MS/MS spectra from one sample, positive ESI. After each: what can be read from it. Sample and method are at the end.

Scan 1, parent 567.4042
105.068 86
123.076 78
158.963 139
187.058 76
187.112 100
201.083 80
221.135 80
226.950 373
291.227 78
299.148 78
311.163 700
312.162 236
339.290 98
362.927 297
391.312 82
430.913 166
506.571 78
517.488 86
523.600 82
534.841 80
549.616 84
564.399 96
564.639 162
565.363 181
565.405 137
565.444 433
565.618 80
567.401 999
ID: Ion formula probably C36H55O5+. This spectrum alone may not be enough to confirm it. It comes off at 11.2 min.

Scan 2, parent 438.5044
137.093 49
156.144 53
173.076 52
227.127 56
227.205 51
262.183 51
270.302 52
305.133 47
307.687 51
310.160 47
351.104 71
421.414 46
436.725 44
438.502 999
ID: Ion formula probably C30H64N+. This scan alone may not settle the call. It comes off at 11.3 min.

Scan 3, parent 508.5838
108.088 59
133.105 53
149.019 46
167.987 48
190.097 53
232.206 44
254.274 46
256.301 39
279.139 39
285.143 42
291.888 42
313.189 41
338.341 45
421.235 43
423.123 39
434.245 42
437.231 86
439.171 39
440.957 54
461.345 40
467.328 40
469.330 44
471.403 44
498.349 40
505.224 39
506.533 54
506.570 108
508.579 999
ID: Ion formula probably C35H74N+. This scan alone may not settle the call. It comes off at 11.6 min.

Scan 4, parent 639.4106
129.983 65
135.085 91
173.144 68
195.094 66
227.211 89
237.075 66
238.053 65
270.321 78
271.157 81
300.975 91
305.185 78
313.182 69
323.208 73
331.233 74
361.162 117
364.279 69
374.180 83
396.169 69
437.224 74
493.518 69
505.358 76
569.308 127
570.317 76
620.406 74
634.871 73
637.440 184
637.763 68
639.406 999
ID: Ion formula probably C33H60NaO10+. This scan alone may not settle the call. It comes off at 11.6 min.

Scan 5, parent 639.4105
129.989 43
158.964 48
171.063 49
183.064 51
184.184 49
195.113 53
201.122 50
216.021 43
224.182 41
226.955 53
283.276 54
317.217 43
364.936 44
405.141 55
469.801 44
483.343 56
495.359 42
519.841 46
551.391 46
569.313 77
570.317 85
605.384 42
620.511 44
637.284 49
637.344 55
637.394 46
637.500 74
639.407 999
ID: Ion formula probably C33H60NaO10+. This scan alone may not settle the call. It comes off at 11.8 min.

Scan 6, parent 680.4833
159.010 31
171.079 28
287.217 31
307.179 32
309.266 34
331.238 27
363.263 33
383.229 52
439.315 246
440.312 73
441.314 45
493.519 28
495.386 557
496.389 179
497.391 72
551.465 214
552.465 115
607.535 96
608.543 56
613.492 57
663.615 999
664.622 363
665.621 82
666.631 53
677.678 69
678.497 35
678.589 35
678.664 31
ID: Ion formula probably C42H67NO4P+. This scan alone may not settle the call. Some main peaks are unassigned, so the spectrum may be mixed. It comes off at 12.1 min.

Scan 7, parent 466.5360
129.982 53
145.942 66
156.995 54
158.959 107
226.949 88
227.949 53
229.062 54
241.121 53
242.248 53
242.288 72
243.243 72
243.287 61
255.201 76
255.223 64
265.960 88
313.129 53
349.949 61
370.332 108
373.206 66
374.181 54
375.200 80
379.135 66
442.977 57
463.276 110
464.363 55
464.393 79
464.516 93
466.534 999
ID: Ion formula probably C32H68N+. This scan alone may not settle the call. It comes off at 12.1 min.

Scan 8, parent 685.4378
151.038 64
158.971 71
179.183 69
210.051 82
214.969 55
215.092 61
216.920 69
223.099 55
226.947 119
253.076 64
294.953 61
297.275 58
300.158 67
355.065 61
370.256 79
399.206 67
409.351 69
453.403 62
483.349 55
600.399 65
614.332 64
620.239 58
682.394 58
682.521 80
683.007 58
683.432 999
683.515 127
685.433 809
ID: Composition C42H63NaO4P+; not identified further. Another ion of the same compound would help confirm this. It comes off at 12.2 min.

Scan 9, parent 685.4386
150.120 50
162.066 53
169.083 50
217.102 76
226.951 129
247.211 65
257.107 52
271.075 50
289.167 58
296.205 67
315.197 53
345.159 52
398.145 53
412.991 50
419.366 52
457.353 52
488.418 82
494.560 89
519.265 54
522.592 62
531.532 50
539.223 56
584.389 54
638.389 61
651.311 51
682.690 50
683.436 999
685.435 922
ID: Composition C42H63NaO4P+; not identified further. Another ion of the same compound would help confirm this. It comes off at 12.2 min.

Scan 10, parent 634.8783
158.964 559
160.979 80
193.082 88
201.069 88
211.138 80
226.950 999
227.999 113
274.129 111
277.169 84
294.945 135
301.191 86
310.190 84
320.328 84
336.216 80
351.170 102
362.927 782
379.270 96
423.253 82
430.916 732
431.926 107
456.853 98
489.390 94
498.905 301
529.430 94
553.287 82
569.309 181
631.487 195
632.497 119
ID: Reads as inorganic or metal-containing ion. This scan alone may not settle the call. It comes off at 12.5 min.

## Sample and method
Species: Cyanobacteria
MS platform: maXis
Preparation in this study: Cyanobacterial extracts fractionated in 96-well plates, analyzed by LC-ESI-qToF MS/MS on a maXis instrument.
Run details: method: LC-ESI-qToF MS/MS, maXis
Title: Cyanobacteria
MassIVE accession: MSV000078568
